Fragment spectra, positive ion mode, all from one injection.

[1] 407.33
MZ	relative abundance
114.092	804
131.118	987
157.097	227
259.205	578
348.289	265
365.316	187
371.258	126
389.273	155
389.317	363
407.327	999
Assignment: Low-mass fragments fit 157.097 C7H13N2O2+, 131.118 C6H15N2O+, 114.092 C6H12NO+. No confident formula. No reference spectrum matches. Retention time: 333 s.

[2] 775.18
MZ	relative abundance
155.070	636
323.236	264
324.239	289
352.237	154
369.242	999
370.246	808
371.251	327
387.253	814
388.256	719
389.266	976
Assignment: Low-mass fragments fit 155.070 C8H11O3+. No confident formula. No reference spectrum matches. Retention time: 329 s.

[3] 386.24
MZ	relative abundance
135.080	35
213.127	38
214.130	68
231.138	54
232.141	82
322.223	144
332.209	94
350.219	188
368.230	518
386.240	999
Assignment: Ion formula probably C24H33O4+. What was isolated is the M+1 isotope of that ion. Retention time: 327 s.

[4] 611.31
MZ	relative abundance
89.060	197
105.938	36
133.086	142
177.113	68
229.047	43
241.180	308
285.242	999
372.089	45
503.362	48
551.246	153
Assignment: Low-mass fragments fit 133.086 C6H13O3+, 89.060 C4H9O2+. Commonly read as 89.060 (polyethylene glycol unit), though other structures fit. No confident formula. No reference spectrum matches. Retention time: 332 s.

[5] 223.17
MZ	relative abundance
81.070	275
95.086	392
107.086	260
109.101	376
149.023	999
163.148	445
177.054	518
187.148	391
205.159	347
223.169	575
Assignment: Low-mass fragments fit 163.148 C12H19+, 109.101 C8H13+, 107.086 C8H11+, 95.086 C7H11+, 81.070 C6H9+. No confident formula. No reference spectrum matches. Retention time: 329 s.

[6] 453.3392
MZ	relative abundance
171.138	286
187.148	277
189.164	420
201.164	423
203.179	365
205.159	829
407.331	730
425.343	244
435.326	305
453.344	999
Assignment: Low-mass fragments fit 171.138 C10H19O2+. No confident formula. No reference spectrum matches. Retention time: 332 s.

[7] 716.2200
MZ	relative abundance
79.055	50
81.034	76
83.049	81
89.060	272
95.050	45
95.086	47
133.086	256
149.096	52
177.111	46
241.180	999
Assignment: Low-mass fragments fit 133.086 C6H13O3+, 89.060 C4H9O2+, 83.049 C5H7O+. Commonly read as 133.086 (polyethylene glycol unit), 89.060 (polyethylene glycol unit), though other structures fit. No confident formula. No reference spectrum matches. Retention time: 330 s.

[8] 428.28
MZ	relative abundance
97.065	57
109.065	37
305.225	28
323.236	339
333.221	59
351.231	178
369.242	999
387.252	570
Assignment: Low-mass fragments fit 97.065 C6H9O+. No confident formula. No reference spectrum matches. Retention time: 327 s.

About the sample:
Sample origin: Homo sapiens
MS platform: Q Exactive
Method: Q Exactive
Material: feces
Data set: AMG SeedGrant
Accession: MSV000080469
